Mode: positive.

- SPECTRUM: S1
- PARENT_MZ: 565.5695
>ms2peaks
191.1807 = 3
213.1700 = 3
240.1575 = 3
281.2997 = 9
282.2786 = 75 (C18H36NO+)
283.2831 = 22
284.2849 = 5
299.3068 = 17 (C18H39N2O+)
309.3266 = 17 (C20H41N2+)
310.3091 = 75 (C20H40NO+)
311.3159 = 21
327.3372 = 22 (C20H43N2O+)
328.3407 = 5
363.2621 = 3
503.6971 = 3
562.3206 = 4
563.4998 = 6
565.5654 = 100 (C36H73N2O2+ (precursor))
//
[M+H]+ of C36H72N2O2; probably N-[2-(hexadecanoylamino)ethyl]octadecanamide, CCCCCCCCCCCCCCCCCC(=O)NCCNC(=O)CCCCCCCCCCCCCCC or a near isomer. Estimated probability 0.71. Observed at 9.0 min.
Candidates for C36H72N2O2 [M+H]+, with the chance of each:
- N-[2-(hexadecanoylamino)ethyl]octadecanamide, CCCCCCCCCCCCCCCCCC(=O)NCCNC(=O)CCCCCCCCCCCCCCC (0.71)
- none of these (0.29)

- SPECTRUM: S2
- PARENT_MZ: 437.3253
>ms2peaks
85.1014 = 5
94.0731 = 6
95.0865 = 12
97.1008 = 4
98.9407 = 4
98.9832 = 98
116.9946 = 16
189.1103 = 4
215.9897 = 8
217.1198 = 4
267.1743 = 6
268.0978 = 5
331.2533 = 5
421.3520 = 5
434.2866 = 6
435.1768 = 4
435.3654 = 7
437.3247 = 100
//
Best ion formula, uncertain: C26H45O5+. Another ion of the same compound would help confirm this. Much of the strong signal is not assigned to this ion. Observed at 8.8 min.

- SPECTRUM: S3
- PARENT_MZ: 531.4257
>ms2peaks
109.1023 = 2
117.0911 = 3
171.1382 = 7 (C10H19O2+)
175.1324 = 3
199.1694 = 85 (C12H23O2+)
200.1683 = 11
227.2006 = 100 (C14H27O2+)
228.2050 = 22
229.2065 = 3
255.2340 = 10
311.2968 = 5
339.3277 = 2
528.5057 = 2
529.3829 = 3
529.5159 = 2
//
Ion formula C30H59O7+; adduct and structure open. This scan alone may not settle the call. Estimated probability 0.93. Observed at 8.8 min.

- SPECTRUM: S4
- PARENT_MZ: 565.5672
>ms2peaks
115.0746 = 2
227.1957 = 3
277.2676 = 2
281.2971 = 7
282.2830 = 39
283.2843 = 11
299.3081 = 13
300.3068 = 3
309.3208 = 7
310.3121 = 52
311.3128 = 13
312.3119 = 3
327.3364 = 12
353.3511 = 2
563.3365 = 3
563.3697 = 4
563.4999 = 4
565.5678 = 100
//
Ion formula C36H73N2O2+; adduct and structure open. This scan alone may not settle the call. Observed at 9.0 min.

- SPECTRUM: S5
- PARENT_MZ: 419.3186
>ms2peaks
107.0893 = 11
127.1485 = 43 (C9H19+)
128.1500 = 10
138.0574 = 7
149.0237 = 100 (C8H5O3+)
150.0282 = 11
177.1654 = 6
179.0972 = 6
191.1906 = 15
203.0931 = 8
207.0807 = 9
220.0951 = 8
237.0158 = 8
251.1477 = 7
313.3009 = 11
337.2137 = 6
342.2979 = 8
417.2539 = 11
//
Best ion formula, uncertain: C26H43O4+. This scan alone may not settle the call. Estimated probability 0.72. Observed at 8.8 min.
Candidates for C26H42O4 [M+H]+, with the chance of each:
- Diisononyl phthalate, CC(C)CCCCCCOC(=O)c1ccccc1C(=O)OCCCCCCC(C)C (0.28)
- bis(2,6-dimethylheptan-2-yl) benzene-1,2-dicarboxylate, CC(C)CCCC(C)(C)OC(=O)c1ccccc1C(=O)OC(C)(C)CCCC(C)C (0.03)
- Dinonyl phthalate, CCCCCCCCCOC(=O)c1ccccc1C(=O)OCCCCCCCCC (0.03)
- none of these (0.66)

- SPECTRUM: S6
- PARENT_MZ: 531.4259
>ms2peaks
117.0880 = 3
171.1375 = 57 (C10H19O2+)
172.1432 = 5
195.9493 = 2
199.1216 = 3
199.1694 = 98 (C12H23O2+)
200.1709 = 12
227.2003 = 100 (C14H27O2+)
228.2041 = 14
255.2326 = 63 (C16H31O2+)
256.2366 = 20
283.2619 = 2
311.2962 = 3
529.4894 = 2
//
Best ion formula, uncertain: C30H59O7+. Estimated probability 0.59. Observed at 8.8 min.
Candidates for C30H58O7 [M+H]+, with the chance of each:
- CCCCCCCCCCCC(=O)OCCOCCOCCOCCOC(=O)CCCCCCCCC (0.48)
- none of these (0.52)

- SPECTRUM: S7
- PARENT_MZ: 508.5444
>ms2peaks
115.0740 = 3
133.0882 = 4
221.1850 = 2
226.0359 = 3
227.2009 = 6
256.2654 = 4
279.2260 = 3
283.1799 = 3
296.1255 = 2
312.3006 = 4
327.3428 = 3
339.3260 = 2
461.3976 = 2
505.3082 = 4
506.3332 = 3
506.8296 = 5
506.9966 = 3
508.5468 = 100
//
Best ion formula, uncertain: C34H70NO+. This scan alone may not settle the call. Observed at 8.8 min.

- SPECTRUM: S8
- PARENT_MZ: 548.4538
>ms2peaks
110.9690 = 2
117.0705 = 3
133.1010 = 2
199.1688 = 100 (C12H23O2+)
200.1724 = 21
209.1558 = 3
227.1239 = 2
227.2000 = 97 (C14H27O2+)
228.2022 = 12
296.9817 = 3
297.2863 = 2
311.2935 = 21 (C20H39O2+)
331.2495 = 2
353.3044 = 3
359.2776 = 2
532.4531 = 3
545.3733 = 8
548.4481 = 16 (C30H62NO7+ (precursor))
//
Tentatively CCCCCCCCCCCC(=O)OCCOCCOCCOCCOC(=O)CCCCCCCCC or a related isomer (C30H58O7, [M+NH4]+). Likely class: Fatty Acyls. Estimated probability 0.66. Observed at 8.8 min.
Candidates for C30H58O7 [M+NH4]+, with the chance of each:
- CCCCCCCCCCCC(=O)OCCOCCOCCOCCOC(=O)CCCCCCCCC (0.66)
- none of these (0.34)

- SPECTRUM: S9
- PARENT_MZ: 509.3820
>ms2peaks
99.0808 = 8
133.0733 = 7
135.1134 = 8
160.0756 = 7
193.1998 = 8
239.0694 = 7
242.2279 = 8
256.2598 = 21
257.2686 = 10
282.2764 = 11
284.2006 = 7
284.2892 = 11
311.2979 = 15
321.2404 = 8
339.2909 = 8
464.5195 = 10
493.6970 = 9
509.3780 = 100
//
Best ion formula, uncertain: C30H53O6+. This scan alone may not settle the call. Observed at 8.9 min.

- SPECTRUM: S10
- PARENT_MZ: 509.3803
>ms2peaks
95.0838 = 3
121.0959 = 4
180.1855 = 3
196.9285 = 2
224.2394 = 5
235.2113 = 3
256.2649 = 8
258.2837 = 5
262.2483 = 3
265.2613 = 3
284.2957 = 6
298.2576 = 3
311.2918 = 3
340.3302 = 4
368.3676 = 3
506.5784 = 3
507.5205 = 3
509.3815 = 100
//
Best ion formula, uncertain: C30H53O6+. This scan alone may not settle the call. Observed at 8.9 min.

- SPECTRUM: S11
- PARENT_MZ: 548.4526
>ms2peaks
171.1386 = 64 (C10H19O2+)
172.1349 = 6
199.1692 = 81 (C12H23O2+)
200.1756 = 13
227.2005 = 100 (C14H27O2+)
228.2070 = 9
255.2325 = 54 (C16H31O2+)
256.2312 = 9
311.2990 = 10
431.4257 = 2
531.4218 = 6 (C30H59O7+ loss of NH3)
532.4331 = 3
545.3721 = 3
548.4508 = 26 (C30H62NO7+ (precursor))
//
Tentatively CCCCCCCCCCCC(=O)OCCOCCOCCOCCOC(=O)CCCCCCCCC or a related isomer (C30H58O7, [M+NH4]+). Likely class: Fatty Acyls. Estimated probability 0.55. Observed at 8.8 min.
Candidates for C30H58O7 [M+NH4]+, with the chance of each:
- CCCCCCCCCCCC(=O)OCCOCCOCCOCCOC(=O)CCCCCCCCC (0.55)
- none of these (0.45)

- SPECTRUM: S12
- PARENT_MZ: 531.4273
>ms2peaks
83.0882 = 3
117.0918 = 11 (C6H13O2+)
165.1619 = 2
171.1377 = 100 (C10H19O2+)
172.1401 = 7
199.1702 = 77
200.1728 = 8
227.2009 = 97 (C14H27O2+)
228.2045 = 21
235.1365 = 3
254.8675 = 3
255.2318 = 90 (C16H31O2+)
256.2391 = 15
257.2367 = 3
283.2630 = 6 (C18H35O2+)
325.3265 = 2
339.2993 = 2
529.4816 = 3
//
Best ion formula, uncertain: C30H59O7+. Estimated probability 0.59. Observed at 8.9 min.
Candidates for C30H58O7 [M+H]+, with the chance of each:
- CCCCCCCCCCCC(=O)OCCOCCOCCOCCOC(=O)CCCCCCCCC (0.48)
- none of these (0.52)

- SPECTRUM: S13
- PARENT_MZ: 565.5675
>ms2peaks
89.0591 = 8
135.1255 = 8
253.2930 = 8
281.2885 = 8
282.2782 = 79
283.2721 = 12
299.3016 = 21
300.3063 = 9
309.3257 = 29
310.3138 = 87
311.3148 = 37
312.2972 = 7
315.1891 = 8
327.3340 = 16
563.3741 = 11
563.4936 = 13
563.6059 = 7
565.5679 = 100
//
Best ion formula, uncertain: C36H73N2O2+. Observed at 8.9 min.

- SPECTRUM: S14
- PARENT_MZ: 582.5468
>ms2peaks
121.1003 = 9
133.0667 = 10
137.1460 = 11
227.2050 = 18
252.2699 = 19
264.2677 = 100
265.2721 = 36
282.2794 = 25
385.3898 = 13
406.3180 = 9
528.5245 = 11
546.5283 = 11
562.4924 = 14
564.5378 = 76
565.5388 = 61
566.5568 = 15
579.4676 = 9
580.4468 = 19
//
Ion C36H72NO4+, likely [M+H]+ of C36H71NO4; structure open. Observed at 8.9 min.

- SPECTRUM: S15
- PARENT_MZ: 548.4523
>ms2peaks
171.1374 = 20 (C10H19O2+)
172.1431 = 2
199.1691 = 100 (C12H23O2+)
200.1713 = 12
227.1522 = 2
227.2010 = 98 (C14H27O2+)
228.2052 = 14
255.2321 = 29 (C16H31O2+)
256.2328 = 7
311.2927 = 7 (C20H39O2+)
531.4230 = 7 (C30H59O7+ loss of NH3)
545.3894 = 2
548.4519 = 13 (C30H62NO7+ (precursor))
//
Tentatively CCCCCCCCCCCC(=O)OCCOCCOCCOCCOC(=O)CCCCCCCCC or a related isomer (C30H58O7, [M+NH4]+). Likely class: Fatty Acyls. Estimated probability 0.56. Observed at 8.8 min.
Candidates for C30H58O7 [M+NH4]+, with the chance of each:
- CCCCCCCCCCCC(=O)OCCOCCOCCOCCOC(=O)CCCCCCCCC (0.56)
- none of these (0.44)

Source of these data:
Source: Homo sapiens
Acquired on: maXis
Study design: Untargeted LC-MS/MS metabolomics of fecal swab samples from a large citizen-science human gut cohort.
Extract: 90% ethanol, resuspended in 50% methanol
Material: feces
Title: AmericanGut3K dataset
